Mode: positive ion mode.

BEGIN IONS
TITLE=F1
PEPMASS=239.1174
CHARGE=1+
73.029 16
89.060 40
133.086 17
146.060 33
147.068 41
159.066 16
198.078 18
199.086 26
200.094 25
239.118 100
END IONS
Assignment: Best ion formula, uncertain: C15H15N2O+. A better scan would help confirm this. Retention time: 460 s.

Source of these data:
Organism or sample type: Homo sapiens
Instrument: Q Exactive
Preparation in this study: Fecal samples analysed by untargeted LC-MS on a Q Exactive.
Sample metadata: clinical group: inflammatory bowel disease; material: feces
Dataset: IBD Stool Samples Metabolomics
Tags: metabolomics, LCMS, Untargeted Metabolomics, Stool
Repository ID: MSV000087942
